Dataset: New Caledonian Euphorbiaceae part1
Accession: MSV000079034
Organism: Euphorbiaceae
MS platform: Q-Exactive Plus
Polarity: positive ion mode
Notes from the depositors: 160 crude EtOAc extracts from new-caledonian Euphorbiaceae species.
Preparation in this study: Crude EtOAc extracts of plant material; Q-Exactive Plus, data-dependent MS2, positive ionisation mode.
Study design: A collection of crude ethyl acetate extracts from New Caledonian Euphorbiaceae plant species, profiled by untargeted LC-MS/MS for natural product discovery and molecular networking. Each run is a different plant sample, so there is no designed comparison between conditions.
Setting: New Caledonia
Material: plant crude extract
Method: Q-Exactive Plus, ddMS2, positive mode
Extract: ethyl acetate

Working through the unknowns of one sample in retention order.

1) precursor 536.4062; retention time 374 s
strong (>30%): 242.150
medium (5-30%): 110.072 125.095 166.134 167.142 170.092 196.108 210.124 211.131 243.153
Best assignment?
Low-mass fragments fit 170.092 C7H12N3O2+, 166.134 C9H16N3+, 110.072 C5H8N3+. No confident formula. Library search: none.

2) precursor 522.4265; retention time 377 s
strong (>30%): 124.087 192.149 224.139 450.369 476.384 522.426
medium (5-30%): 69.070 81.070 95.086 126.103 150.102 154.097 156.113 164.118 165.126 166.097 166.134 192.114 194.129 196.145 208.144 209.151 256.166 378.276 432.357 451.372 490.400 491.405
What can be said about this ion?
Low-mass fragments fit 166.134 C9H16N3+, 166.097 C8H12N3O+, 164.118 C9H14N3+, 156.113 C7H14N3O+, 154.097 C7H12N3O+, 150.102 C8H12N3+, 126.103 C6H12N3+, 124.087 C6H10N3+, 95.086 C7H11+, 81.070 C6H9+, 69.070 C5H9+. No confident formula. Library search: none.

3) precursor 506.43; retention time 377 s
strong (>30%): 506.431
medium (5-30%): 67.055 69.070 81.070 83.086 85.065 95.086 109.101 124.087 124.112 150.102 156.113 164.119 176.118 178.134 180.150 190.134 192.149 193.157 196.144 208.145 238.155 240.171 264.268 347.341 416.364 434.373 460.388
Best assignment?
Low-mass fragments fit 164.119 C9H14N3+, 156.113 C7H14N3O+, 150.102 C8H12N3+, 124.112 C8H14N+, 124.087 C6H10N3+, 109.101 C8H13+, 95.086 C7H11+, 85.065 C5H9O+, 83.086 C6H11+, 81.070 C6H9+, 69.070 C5H9+, 67.055 C5H7+. No confident formula. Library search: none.

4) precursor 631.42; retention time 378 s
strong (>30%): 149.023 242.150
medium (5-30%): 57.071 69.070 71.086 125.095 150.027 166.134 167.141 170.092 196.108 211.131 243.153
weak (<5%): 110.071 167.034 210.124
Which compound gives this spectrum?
Low-mass fragments fit 170.092 C7H12N3O2+, 166.134 C9H16N3+, 71.086 C5H11+, 69.070 C5H9+, 57.071 C4H9+. No confident formula. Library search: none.

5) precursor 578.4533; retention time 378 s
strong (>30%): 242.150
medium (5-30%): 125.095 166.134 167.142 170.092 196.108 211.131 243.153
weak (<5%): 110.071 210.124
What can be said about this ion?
Low-mass fragments fit 170.092 C7H12N3O2+, 166.134 C9H16N3+. No confident formula. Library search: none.

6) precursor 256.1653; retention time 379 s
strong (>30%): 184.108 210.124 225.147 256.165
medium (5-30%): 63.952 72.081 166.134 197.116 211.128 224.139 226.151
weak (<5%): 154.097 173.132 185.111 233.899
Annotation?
Low-mass fragments fit 166.134 C9H16N3+, 154.097 C7H12N3O+, 72.081 C4H10N+. No confident formula. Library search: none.

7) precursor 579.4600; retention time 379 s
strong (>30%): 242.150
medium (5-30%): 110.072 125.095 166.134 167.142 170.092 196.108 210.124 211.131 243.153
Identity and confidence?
Low-mass fragments fit 170.092 C7H12N3O2+, 166.134 C9H16N3+, 110.072 C5H8N3+. No confident formula. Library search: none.

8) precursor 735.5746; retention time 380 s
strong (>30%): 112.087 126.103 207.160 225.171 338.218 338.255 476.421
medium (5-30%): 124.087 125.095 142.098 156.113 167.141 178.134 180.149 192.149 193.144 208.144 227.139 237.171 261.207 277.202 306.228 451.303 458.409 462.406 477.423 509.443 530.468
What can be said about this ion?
Low-mass fragments fit 156.113 C7H14N3O+, 142.098 C6H12N3O+, 126.103 C6H12N3+, 124.087 C6H10N3+, 112.087 C5H10N3+. No confident formula. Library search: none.

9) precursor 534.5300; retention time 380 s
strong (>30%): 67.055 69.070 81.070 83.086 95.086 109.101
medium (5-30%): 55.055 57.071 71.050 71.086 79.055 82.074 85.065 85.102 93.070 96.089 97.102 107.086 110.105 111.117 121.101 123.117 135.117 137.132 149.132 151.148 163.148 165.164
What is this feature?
Tentative composition C36H69O2+. What was isolated is the M+1 isotope of that ion. Confidence 0.61.

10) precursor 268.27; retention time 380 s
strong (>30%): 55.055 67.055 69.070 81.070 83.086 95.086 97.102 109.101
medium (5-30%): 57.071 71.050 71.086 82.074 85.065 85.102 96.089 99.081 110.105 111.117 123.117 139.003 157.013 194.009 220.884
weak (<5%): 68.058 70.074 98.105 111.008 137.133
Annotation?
Low-mass fragments fit 67.055 C5H7+, 57.071 C4H9+, 55.055 C4H7+. No confident formula. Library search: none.

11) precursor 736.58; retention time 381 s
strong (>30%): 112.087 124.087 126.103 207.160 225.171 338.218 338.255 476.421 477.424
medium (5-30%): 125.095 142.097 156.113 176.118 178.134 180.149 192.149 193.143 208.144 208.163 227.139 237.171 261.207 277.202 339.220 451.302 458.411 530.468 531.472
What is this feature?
Low-mass fragments fit 156.113 C7H14N3O+, 142.097 C6H12N3O+, 126.103 C6H12N3+, 124.087 C6H10N3+, 112.087 C5H10N3+. No confident formula. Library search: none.

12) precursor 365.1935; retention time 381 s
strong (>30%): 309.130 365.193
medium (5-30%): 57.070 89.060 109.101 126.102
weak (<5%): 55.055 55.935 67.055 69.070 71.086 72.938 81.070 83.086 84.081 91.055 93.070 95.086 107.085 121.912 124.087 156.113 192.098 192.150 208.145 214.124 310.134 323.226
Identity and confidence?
Low-mass fragments fit 156.113 C7H14N3O+, 126.102 C6H12N3+, 124.087 C6H10N3+, 109.101 C8H13+, 107.085 C8H11+, 95.086 C7H11+, 93.070 C7H9+, 91.055 C7H7+, 89.060 C4H9O2+, 84.081 C5H10N+, 83.086 C6H11+, 81.070 C6H9+, 71.086 C5H11+, 69.070 C5H9+, 67.055 C5H7+, 57.070 C4H9+, 55.055 C4H7+. Often a marker: 89.060 (polyethylene glycol unit); isomers are possible. No confident formula. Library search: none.

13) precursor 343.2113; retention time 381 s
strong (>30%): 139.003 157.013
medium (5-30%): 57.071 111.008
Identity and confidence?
Low-mass fragments fit 111.008 C5H3O3+, 57.071 C4H9+. No confident formula. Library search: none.

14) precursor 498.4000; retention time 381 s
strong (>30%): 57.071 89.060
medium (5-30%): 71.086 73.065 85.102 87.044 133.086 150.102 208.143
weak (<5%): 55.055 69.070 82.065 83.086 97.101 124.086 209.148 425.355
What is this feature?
Low-mass fragments fit 150.102 C8H12N3+, 89.060 C4H9O2+, 87.044 C4H7O2+, 85.102 C6H13+, 73.065 C4H9O+, 71.086 C5H11+, 57.071 C4H9+. Often a marker: 89.060 (polyethylene glycol unit); isomers are possible. No confident formula. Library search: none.

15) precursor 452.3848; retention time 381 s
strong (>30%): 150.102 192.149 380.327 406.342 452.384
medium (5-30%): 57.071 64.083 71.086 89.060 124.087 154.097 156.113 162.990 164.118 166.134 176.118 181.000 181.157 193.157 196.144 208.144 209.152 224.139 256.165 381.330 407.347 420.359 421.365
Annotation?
Low-mass fragments fit 166.134 C9H16N3+, 164.118 C9H14N3+, 156.113 C7H14N3O+, 154.097 C7H12N3O+, 150.102 C8H12N3+, 124.087 C6H10N3+, 89.060 C4H9O2+, 71.086 C5H11+, 57.071 C4H9+. No confident formula. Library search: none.

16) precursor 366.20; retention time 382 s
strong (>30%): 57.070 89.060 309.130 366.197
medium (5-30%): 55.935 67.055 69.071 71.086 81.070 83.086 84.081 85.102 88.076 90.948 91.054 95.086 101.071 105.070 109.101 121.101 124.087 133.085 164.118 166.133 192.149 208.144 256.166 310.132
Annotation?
Low-mass fragments fit 164.118 C9H14N3+, 124.087 C6H10N3+, 121.101 C9H13+, 109.101 C8H13+, 105.070 C8H9+, 101.071 C4H9N2O+, 95.086 C7H11+, 91.054 C7H7+, 89.060 C4H9O2+, 88.076 C4H10NO+, 85.102 C6H13+, 84.081 C5H10N+, 83.086 C6H11+, 81.070 C6H9+, 71.086 C5H11+, 69.071 C5H9+, 67.055 C5H7+, 57.070 C4H9+. Often a marker: 89.060 (polyethylene glycol unit); isomers are possible. No confident formula. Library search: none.

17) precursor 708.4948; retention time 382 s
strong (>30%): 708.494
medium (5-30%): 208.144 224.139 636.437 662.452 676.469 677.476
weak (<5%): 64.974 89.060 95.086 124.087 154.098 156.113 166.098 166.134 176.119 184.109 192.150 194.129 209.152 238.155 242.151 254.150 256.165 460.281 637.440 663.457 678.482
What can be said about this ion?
Low-mass fragments fit 166.098 C8H12N3O+, 156.113 C7H14N3O+, 154.098 C7H12N3O+, 124.087 C6H10N3+. No confident formula. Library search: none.

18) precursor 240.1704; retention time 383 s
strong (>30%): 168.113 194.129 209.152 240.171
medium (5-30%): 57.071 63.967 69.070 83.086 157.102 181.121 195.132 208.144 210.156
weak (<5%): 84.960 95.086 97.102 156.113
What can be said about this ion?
Low-mass fragments fit 168.113 C8H14N3O+, 95.086 C7H11+, 83.086 C6H11+, 69.070 C5H9+, 57.071 C4H9+. No confident formula. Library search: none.

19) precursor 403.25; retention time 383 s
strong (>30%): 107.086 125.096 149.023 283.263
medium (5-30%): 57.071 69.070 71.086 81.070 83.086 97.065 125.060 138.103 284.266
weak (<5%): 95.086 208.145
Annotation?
Low-mass fragments fit 138.103 C7H12N3+, 125.096 C8H13O+, 107.086 C8H11+, 97.065 C6H9O+, 83.086 C6H11+, 81.070 C6H9+, 71.086 C5H11+, 69.070 C5H9+, 57.071 C4H9+. No confident formula. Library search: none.
